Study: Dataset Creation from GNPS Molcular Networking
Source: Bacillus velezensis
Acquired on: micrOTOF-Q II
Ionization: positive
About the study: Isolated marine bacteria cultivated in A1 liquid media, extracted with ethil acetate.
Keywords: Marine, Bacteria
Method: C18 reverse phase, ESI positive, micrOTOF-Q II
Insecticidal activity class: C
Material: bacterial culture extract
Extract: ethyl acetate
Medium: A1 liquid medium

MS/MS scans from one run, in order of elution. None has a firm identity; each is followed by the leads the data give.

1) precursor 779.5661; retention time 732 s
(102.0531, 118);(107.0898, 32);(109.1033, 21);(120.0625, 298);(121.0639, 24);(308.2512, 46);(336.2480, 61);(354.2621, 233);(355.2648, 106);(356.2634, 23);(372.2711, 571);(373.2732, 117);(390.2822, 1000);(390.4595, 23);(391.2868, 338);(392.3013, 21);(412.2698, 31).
Best ion formula, uncertain: C40H79N2O12+. This ion alone may not settle the call. (p = 0.72).
Peak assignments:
  102.0531 C4H8NO2+
  354.2621 C20H36NO4+
  390.2822 C20H40NO6+

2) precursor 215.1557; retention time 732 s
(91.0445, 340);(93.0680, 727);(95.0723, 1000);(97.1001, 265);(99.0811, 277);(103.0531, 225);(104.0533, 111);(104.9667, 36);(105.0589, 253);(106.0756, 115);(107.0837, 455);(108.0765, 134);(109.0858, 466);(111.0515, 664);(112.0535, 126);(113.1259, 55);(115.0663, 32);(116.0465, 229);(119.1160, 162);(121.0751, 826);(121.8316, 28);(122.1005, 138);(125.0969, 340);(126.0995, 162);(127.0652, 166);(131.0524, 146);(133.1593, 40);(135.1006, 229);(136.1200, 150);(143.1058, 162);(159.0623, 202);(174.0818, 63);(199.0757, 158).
Fragments with one fitting formula: 97.1001 C7H13+. Candidate ion formulas, none certain: C14H19N2+ (score 0.34, explains 38%). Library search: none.

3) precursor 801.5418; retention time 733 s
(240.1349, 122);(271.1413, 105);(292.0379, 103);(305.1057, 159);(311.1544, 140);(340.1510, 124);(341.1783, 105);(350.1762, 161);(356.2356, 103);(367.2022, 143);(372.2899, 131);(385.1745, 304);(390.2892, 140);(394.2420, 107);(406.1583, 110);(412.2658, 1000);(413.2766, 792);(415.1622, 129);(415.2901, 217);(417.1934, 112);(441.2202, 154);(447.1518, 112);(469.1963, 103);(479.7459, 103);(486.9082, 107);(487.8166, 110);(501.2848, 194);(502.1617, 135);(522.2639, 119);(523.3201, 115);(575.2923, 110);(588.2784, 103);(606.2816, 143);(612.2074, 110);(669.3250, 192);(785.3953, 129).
C40H78N2NaO12+; most likely C20H39NO6 as [2M+Na]+. No structure assigned. This ion alone may not settle the call. (p = 0.89).
Peak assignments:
  394.2420 C18H36NO8+
  441.2202 C19H34N2NaO8+
  447.1518 C16H28N2NaO11+
  501.2848 C22H45O12+

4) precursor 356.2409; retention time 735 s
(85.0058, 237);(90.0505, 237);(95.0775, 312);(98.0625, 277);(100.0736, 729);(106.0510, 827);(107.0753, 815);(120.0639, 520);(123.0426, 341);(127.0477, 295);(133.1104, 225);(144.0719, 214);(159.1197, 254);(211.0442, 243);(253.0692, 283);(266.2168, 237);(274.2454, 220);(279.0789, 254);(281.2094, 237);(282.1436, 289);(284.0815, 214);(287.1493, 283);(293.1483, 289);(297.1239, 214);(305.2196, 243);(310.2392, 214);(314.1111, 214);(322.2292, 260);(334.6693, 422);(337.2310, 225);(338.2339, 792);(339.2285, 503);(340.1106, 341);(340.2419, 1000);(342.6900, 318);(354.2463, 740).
Neutral losses: C2H5NO2 to 281.2094. Fragments with one fitting formula: 120.0639 C4H10NO3+. Formula: undetermined. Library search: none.

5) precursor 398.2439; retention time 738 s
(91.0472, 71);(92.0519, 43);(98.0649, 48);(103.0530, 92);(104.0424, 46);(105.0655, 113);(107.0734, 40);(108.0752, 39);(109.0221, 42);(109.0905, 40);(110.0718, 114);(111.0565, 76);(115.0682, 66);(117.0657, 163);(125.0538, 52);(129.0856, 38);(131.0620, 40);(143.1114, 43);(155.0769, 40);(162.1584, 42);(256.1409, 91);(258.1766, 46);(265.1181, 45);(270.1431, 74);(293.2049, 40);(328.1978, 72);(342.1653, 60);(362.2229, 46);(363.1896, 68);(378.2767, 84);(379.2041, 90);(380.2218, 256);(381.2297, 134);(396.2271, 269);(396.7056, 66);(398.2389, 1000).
Neutral losses: 2 H2O to 362.2229. Fragments with one fitting formula: 162.1584 C7H20N3O+, 111.0565 C5H7N2O+. Formula: undetermined. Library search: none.

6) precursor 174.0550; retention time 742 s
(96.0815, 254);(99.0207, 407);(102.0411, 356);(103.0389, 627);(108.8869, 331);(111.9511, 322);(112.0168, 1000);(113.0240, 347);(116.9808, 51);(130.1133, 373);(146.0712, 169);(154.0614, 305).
Fragments with one fitting formula: 113.0240 C5H5O3+, 96.0815 C6H10N+. Formula: undetermined. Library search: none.

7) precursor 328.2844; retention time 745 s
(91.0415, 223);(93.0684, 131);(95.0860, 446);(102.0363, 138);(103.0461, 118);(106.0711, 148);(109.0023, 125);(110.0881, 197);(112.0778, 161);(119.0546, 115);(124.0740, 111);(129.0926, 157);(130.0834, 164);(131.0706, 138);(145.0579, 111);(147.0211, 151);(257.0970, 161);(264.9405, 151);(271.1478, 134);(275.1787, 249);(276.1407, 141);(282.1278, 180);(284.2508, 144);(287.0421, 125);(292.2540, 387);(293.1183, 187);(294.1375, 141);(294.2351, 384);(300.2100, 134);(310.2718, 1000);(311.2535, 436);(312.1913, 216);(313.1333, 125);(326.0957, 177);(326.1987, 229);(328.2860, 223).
Ion formula C19H38NO3+; adduct and structure open. Much of the strong signal is not assigned to this ion.

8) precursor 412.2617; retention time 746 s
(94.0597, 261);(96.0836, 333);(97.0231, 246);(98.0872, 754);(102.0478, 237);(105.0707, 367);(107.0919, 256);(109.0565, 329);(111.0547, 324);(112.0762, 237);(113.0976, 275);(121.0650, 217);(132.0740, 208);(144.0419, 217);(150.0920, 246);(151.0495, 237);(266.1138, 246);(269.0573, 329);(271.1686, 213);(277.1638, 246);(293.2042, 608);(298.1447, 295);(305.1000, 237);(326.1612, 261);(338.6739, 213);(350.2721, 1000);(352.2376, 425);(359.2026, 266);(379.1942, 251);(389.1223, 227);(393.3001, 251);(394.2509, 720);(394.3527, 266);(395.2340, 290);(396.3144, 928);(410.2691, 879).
Neutral losses: NH3 to 395.2340, H2O to 394.2509, C2H4O2 to 352.2376. Formula: undetermined. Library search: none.

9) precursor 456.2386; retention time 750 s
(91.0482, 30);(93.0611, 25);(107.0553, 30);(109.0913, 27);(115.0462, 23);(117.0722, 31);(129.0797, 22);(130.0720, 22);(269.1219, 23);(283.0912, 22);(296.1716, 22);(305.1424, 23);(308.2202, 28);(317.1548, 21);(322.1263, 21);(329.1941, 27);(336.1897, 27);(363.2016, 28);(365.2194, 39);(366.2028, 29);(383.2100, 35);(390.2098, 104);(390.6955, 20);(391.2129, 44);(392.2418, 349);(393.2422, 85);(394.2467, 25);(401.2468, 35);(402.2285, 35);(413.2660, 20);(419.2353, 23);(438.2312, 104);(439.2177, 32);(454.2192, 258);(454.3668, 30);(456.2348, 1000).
Candidate ion formulas, none certain: C23H38NO6S+ (score 0.15, explains 89%). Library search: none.

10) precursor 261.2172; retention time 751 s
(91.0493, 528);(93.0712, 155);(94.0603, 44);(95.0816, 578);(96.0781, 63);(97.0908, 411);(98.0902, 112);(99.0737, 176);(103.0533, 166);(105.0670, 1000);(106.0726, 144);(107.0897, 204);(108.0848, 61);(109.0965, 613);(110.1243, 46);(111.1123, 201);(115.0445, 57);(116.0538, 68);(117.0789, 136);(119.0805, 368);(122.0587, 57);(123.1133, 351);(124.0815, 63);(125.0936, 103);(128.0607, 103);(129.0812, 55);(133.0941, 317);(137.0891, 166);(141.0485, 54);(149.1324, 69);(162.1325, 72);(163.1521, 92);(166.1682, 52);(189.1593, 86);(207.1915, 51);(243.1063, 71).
Formula: undetermined. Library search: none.

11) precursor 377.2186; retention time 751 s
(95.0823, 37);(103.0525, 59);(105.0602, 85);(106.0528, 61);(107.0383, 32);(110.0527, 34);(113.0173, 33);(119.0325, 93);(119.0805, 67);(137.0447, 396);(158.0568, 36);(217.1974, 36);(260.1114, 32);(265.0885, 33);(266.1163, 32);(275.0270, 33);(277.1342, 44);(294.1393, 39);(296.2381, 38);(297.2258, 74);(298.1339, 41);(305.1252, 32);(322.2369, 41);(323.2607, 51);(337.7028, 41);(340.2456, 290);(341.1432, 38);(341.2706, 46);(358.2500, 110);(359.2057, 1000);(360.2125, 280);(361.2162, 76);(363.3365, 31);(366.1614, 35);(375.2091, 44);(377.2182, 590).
Neutral losses: H2O to 359.2057. Candidate ion formulas, none certain: C17H34N2O5P+ (score 0.29, explains 62%). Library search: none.

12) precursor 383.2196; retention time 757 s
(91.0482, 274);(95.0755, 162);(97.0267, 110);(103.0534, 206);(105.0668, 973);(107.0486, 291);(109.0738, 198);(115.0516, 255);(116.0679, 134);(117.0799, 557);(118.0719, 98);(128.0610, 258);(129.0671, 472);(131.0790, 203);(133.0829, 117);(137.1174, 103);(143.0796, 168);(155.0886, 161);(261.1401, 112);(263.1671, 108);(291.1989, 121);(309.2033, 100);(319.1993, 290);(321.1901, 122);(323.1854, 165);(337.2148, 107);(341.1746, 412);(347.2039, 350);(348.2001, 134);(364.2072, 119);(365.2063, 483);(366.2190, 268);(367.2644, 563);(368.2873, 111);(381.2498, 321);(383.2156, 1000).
Neutral losses: H2O to 365.2063, CH2O2 to 337.2148, CH2O2 + H2O to 319.1993. Fragments with one fitting formula: 131.0790 C5H11N2O2+. Formula: undetermined. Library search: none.

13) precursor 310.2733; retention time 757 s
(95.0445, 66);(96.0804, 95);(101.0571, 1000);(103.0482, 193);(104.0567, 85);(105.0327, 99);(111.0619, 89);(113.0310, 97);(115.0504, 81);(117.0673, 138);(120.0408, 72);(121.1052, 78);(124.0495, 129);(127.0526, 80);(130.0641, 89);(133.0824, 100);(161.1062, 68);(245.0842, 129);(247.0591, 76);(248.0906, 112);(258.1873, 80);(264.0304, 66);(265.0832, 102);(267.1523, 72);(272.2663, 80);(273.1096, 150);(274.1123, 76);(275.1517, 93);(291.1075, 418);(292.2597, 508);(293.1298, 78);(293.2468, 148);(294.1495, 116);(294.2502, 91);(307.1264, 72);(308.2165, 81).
Best ion formula, uncertain: C19H36NO2+. Much of the strong signal is not assigned to this ion.

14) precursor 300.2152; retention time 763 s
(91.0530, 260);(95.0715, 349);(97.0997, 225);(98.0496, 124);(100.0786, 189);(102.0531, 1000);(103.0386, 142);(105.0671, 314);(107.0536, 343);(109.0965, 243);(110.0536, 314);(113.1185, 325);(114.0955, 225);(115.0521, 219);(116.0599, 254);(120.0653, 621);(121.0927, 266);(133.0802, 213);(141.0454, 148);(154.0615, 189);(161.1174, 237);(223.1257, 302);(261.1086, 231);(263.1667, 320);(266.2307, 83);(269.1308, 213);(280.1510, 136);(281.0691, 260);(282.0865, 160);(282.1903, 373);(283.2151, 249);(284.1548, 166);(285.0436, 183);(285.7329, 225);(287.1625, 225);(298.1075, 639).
Fragments with one fitting formula: 102.0531 C4H8NO2+, 97.0997 C7H13+. Formula: undetermined. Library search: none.

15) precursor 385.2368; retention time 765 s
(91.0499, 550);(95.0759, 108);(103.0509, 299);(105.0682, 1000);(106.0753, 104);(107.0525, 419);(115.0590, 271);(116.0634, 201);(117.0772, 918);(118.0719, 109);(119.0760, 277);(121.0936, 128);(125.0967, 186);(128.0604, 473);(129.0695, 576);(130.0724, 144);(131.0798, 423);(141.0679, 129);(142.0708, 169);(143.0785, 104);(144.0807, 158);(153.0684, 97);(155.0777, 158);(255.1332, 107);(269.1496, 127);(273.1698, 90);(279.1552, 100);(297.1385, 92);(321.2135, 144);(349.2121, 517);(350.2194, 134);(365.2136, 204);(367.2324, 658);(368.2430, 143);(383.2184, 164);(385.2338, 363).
Best ion formula, uncertain: C24H33O4+. Much of the strong signal is not assigned to this ion.

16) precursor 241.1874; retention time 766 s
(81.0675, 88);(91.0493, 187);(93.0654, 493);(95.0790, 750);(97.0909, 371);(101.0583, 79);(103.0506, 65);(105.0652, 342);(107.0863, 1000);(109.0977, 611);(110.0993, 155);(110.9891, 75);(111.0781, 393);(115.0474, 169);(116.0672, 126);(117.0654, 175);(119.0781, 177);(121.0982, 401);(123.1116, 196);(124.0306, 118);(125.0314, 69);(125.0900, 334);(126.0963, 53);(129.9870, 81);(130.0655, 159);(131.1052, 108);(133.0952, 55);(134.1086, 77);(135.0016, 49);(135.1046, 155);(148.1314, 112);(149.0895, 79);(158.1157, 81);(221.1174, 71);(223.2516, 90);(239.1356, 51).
Fragments with one fitting formula: 148.1314 C7H18NO2+, 133.0952 C5H13N2O2+. Formula: undetermined. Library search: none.
